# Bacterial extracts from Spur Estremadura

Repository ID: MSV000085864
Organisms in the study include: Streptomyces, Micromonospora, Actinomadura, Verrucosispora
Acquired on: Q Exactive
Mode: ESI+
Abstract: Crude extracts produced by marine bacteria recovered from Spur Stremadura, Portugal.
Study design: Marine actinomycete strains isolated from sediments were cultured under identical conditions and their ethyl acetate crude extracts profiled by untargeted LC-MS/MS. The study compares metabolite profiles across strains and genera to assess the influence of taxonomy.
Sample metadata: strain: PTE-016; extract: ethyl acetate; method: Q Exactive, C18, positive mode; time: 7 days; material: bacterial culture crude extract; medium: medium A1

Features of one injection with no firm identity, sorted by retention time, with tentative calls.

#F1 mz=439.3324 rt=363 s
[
[81.070, 20.23] (C6H9+)
[93.070, 2.14]
[95.086, 18.19] (C7H11+)
[107.086, 2.19]
[109.101, 6.23] (C8H13+)
[121.101, 2.26]
[123.117, 5.08] (C9H15+)
[135.117, 2.26]
[137.132, 4.79] (C10H17+)
[161.107, 100.00] (C10H13N2+)
[173.132, 3.03]
[279.232, 11.15] (C18H31O2+ loss of C10H12N2)
[439.332, 3.17] (precursor)
]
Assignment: Tentative composition C28H43N2O2+. Estimated probability 0.50.

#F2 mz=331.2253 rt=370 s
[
[81.070, 12.16] (C6H9+)
[93.070, 10.05] (C7H9+)
[95.050, 22.45] (C6H7O+)
[95.086, 14.49] (C7H11+)
[98.985, 100.00]
[105.070, 6.71] (C8H9+)
[107.086, 13.85] (C8H11+)
[109.101, 31.84] (C8H13+)
[113.096, 8.36] (C7H13O+)
[119.086, 6.16] (C9H11+)
[121.101, 17.77] (C9H13+)
[123.044, 20.70] (C7H7O2+)
[123.117, 6.04] (C9H15+)
[135.117, 22.74] (C10H15+ loss of C11H16O3)
[139.111, 5.66] (C9H15O+ loss of C12H16O2)
[141.054, 18.85] (C7H9O3+ loss of C14H22)
[147.117, 9.10] (C11H15+ loss of C10H16O3)
[149.132, 5.76] (C11H17+ loss of C10H14O3)
[165.128, 5.15] (C11H17O+ loss of C10H14O2)
[174.992, 5.25]
[176.989, 10.45]
[187.148, 5.87] (C14H19+ loss of C7H12O3)
[189.164, 16.53] (C14H21+ loss of C7H10O3)
[191.179, 25.27] (C14H23+ loss of C7H8O3)
[213.127, 5.22] (C15H17O+ loss of C6H14O2)
[221.116, 9.43] (C13H17O3+ loss of C8H14)
[231.138, 8.30] (C15H19O2+ loss of C6H12O)
[239.143, 5.09]
[249.147, 5.08]
[266.873, 6.07]
[267.211, 6.41] (C20H27+ loss of CH2O2 + H2O)
[277.219, 6.12]
[295.200, 20.74]
[295.229, 6.75]
[313.216, 45.46] (C21H29O2+ loss of H2O)
[331.227, 31.30] (precursor)
]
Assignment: The ion is C21H31O3+. Estimated probability 1.00.

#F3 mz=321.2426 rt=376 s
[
[79.055, 3.54]
[81.070, 2.68]
[93.070, 2.56]
[95.086, 4.63] (C7H11+)
[105.070, 2.13]
[107.086, 11.38] (C8H11+)
[109.101, 2.49]
[119.086, 5.42] (C9H11+)
[121.101, 3.86]
[123.080, 2.83]
[133.101, 2.94]
[135.080, 4.61] (C9H11O+ loss of C11H22O2)
[135.117, 2.02]
[145.101, 2.12]
[147.117, 2.14]
[149.096, 4.18] (C10H13O+ loss of C10H20O2)
[159.117, 2.22]
[161.096, 2.01]
[161.132, 2.34]
[163.148, 2.46]
[165.127, 2.29]
[175.148, 2.95]
[177.127, 3.75]
[179.143, 5.19] (C12H19O+ loss of C8H14O2)
[191.143, 6.85] (C13H19O+ loss of C7H14O2)
[205.159, 2.26]
[275.237, 20.65] (C19H31O+ loss of CH2O2)
[285.221, 4.67] (C20H29O+ loss of 2 H2O)
[303.232, 100.00] (C20H31O2+ loss of H2O)
[321.242, 12.44] (precursor)
]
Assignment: [M+H]+ of C20H32O3; a weak lead is 12,15-Epoxy-13,14-dimethyloctadeca-12,14,16-trienoic acid, CC=Cc1oc(CCCCCCCCCCC(=O)O)c(C)c1C or something close to it. Estimated probability 0.56.
Chance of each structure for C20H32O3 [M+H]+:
12,15-Epoxy-13,14-dimethyloctadeca-12,14,16-trienoic acid, CC=Cc1oc(CCCCCCCCCCC(=O)O)c(C)c1C: 0.56
6-Oxocativic acid, CC1=CC(=O)C2C(C)(C)CCCC2(C)C1CCC(C)CC(=O)O: 0.06
other: 0.38

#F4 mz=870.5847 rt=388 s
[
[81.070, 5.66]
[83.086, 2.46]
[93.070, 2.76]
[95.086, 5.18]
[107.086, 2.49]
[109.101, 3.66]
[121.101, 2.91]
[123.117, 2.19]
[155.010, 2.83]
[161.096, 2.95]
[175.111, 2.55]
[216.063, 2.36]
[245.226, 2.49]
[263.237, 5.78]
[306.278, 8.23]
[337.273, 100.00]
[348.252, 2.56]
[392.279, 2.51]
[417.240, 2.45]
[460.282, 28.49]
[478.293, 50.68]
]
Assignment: By mass alone: 95.086 C7H11+, 81.070 C6H9+.

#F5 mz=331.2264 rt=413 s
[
[81.034, 9.69] (C5H5O+)
[81.070, 22.50] (C6H9+)
[93.070, 14.95] (C7H9+)
[95.049, 49.88] (C6H7O+)
[95.086, 25.81] (C7H11+)
[98.984, 100.00]
[107.086, 26.78] (C8H11+)
[109.101, 86.04] (C8H13+)
[119.086, 10.91] (C9H11+)
[121.101, 32.35] (C9H13+)
[123.044, 43.63] (C7H7O2+)
[123.117, 10.34] (C9H15+)
[133.101, 9.44] (C10H13+ loss of C11H18O3)
[135.117, 37.35] (C10H15+ loss of C11H16O3)
[141.054, 41.97] (C7H9O3+ loss of C14H22)
[145.101, 10.72] (C11H13+ loss of C10H18O3)
[147.117, 12.19] (C11H15+ loss of C10H16O3)
[149.132, 13.43] (C11H17+ loss of C10H14O3)
[161.096, 9.23] (C11H13O+ loss of C10H18O2)
[176.989, 12.89]
[185.096, 8.48] (C13H13O+ loss of C8H18O2)
[185.132, 9.83] (C14H17+ loss of C7H14O3)
[187.148, 11.87] (C14H19+ loss of C7H12O3)
[189.163, 35.67] (C14H21+ loss of C7H10O3)
[191.179, 42.11] (C14H23+ loss of C7H8O3)
[203.106, 11.54] (C13H15O2+ loss of C8H16O)
[203.179, 8.91] (C15H23+ loss of C6H8O3)
[213.127, 14.99] (C15H17O+ loss of C6H14O2)
[221.116, 15.92]
[231.138, 17.91] (C15H19O2+ loss of C6H12O)
[239.143, 10.88]
[249.148, 12.63] (C15H21O3+ loss of C6H10)
[267.210, 9.31] (C20H27+ loss of CH2O2 + H2O)
[295.205, 50.83] (C21H27O+ loss of 2 H2O)
[313.215, 62.01] (C21H29O2+ loss of H2O)
[331.226, 44.63] (precursor)
]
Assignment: Ion C21H31O3+, likely [M+H]+ of C21H30O3; structure open. Class: Prenol lipids. Estimated probability 0.88.

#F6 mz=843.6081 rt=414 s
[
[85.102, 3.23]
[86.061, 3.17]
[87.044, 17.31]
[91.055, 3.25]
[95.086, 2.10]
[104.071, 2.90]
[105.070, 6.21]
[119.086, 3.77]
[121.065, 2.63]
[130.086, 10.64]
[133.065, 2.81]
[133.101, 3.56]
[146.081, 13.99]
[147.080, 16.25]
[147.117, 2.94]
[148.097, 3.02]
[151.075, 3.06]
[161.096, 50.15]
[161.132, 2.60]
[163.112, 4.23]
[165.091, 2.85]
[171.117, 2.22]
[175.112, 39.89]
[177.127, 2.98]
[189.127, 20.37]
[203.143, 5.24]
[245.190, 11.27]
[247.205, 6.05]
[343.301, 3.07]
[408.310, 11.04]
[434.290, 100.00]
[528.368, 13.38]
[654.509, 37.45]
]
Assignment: By mass alone: 146.081 C6H12NO3+, 130.086 C6H12NO2+, 105.070 C8H9+, 87.044 C4H7O2+.

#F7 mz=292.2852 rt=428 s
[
[85.102, 17.61] (C6H13+)
[89.060, 72.46]
[99.117, 2.09]
[107.071, 100.00] (C4H11O3+ loss of C12H27N)
[110.060, 2.52]
[275.258, 24.00] (C16H35O3+ loss of NH3)
]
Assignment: [M+NH4]+ of C16H34O3; a weak lead is 2-(2-dodecoxyethoxy)ethanol, CCCCCCCCCCCCOCCOCCO or something close to it. Class: Organooxygen compounds. Estimated probability 0.54.
Chance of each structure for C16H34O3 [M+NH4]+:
2-(2-dodecoxyethoxy)ethanol, CCCCCCCCCCCCOCCOCCO: 0.54
2-[2-(10-methylundecoxy)ethoxy]ethanol, CC(C)CCCCCCCCCOCCOCCO: 0.04
2-[2-(9-methylundecoxy)ethoxy]ethanol, CCC(C)CCCCCCCCOCCOCCO: 0.03
other: 0.39

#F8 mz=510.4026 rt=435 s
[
[85.102, 3.54]
[87.045, 100.00] (C4H7O2+)
[89.060, 10.47] (C4H9O2+)
[103.039, 2.33]
[131.070, 2.82]
[133.086, 3.53]
[437.268, 3.43]
[469.329, 10.89]
[510.403, 3.67] (precursor)
]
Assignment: [M+NH4]+ of C26H52O8; a weak lead is CCCCCCCCCCCCOCCOCCOCCOCCOCCOCCOC(C)=O or something close to it. Estimated probability 0.53.
Chance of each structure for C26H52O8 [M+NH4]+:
CCCCCCCCCCCCOCCOCCOCCOCCOCCOCCOC(C)=O: 0.53
other: 0.47

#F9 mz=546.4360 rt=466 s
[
[79.055, 2.84]
[81.070, 4.42] (C6H9+)
[85.102, 11.60] (C6H13+)
[89.060, 100.00]
[91.055, 3.39]
[93.070, 12.41] (C7H9+)
[97.029, 10.45] (C5H5O2+)
[97.102, 2.77]
[99.117, 2.15]
[107.070, 6.46] (C4H11O3+)
[111.044, 4.16] (C6H7O2+)
[111.117, 2.34]
[113.060, 5.53] (C6H9O2+)
[121.065, 8.42] (C8H9O+)
[121.101, 22.74] (C9H13+)
[125.060, 2.06]
[131.085, 27.56] (C10H11+)
[133.086, 44.02]
[139.112, 2.87]
[149.096, 53.76] (C10H13O+)
[151.097, 6.39] (C6H15O4+)
[167.106, 55.62] (C10H15O2+)
[177.112, 11.72]
[195.122, 42.80] (C8H19O5+)
[257.247, 6.74] (C16H33O2+)
[363.310, 91.80] (C20H43O5+ loss of C10H17NO2)
]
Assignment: Tentative composition C30H60NO7+. Estimated probability 0.85.

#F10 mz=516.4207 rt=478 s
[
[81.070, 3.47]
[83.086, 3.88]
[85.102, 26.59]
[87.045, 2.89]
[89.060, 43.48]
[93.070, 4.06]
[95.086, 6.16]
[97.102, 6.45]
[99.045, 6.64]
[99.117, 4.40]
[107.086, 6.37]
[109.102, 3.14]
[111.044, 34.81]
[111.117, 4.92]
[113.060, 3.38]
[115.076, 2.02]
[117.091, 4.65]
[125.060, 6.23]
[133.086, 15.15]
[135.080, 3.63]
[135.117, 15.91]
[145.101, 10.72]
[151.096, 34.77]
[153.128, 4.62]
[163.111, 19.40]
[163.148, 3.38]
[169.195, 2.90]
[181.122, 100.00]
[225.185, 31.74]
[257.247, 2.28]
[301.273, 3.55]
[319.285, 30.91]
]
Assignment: By mass alone: 163.111 C11H15O+, 151.096 C6H15O4+, 145.101 C11H13+, 135.117 C10H15+, 133.086 C6H13O3+, 125.060 C7H9O2+, 111.044 C6H7O2+, 107.086 C8H11+, 99.045 C5H7O2+, 97.102 C7H13+, 95.086 C7H11+, 89.060 C4H9O2+, 85.102 C6H13+.

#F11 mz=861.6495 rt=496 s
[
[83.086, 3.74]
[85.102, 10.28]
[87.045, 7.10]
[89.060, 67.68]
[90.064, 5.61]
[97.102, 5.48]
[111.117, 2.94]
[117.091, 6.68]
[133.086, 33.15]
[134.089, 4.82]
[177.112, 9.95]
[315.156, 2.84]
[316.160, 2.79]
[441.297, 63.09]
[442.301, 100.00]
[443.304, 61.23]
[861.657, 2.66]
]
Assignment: By mass alone: 133.086 C6H13O3+, 117.091 C6H13O2+, 97.102 C7H13+, 89.060 C4H9O2+, 87.045 C4H7O2+, 85.102 C6H13+.

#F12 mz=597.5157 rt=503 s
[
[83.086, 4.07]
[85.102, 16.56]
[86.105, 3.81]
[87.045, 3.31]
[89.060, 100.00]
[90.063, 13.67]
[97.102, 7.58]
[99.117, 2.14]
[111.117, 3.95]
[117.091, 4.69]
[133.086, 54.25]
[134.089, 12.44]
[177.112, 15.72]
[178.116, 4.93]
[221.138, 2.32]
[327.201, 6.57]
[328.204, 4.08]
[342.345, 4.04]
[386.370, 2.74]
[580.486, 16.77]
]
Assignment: By mass alone: 133.086 C6H13O3+, 97.102 C7H13+, 89.060 C4H9O2+, 85.102 C6H13+.

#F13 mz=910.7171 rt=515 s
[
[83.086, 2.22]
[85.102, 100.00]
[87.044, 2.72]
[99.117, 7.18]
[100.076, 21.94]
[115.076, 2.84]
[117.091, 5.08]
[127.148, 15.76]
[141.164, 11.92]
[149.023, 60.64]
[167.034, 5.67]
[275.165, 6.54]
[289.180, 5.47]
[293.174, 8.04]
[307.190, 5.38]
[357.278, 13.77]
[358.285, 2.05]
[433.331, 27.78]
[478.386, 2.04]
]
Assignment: By mass alone: 141.164 C10H21+, 127.148 C9H19+, 117.091 C6H13O2+, 100.076 C5H10NO+, 99.117 C7H15+, 85.102 C6H13+.

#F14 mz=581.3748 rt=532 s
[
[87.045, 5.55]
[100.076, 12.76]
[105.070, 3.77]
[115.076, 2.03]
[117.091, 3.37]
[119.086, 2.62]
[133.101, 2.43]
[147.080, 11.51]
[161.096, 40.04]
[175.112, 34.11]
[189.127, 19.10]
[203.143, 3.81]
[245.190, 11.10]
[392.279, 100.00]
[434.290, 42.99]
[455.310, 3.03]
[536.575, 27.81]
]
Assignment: By mass alone: 100.076 C5H10NO+, 87.045 C4H7O2+.

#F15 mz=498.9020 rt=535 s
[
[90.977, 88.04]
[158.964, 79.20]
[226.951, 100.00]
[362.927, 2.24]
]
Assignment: Probably not a sample metabolite as such: salt cluster ion, C7H3O10F6Na6+. Estimated probability 0.96.

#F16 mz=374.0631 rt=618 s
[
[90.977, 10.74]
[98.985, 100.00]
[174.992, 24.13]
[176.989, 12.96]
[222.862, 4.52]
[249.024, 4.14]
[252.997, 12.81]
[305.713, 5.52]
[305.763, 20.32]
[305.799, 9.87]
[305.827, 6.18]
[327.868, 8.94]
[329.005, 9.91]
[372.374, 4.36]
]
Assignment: Formula candidates: C14H17NO9P+ (score 0.67, explains 45%). Top candidate: [M+H]+ of C14H16NO9P. Assuming C14H17NO9P+: fragment formulas: 329.005 C12H10O9P+, 98.985 H4O4P+.
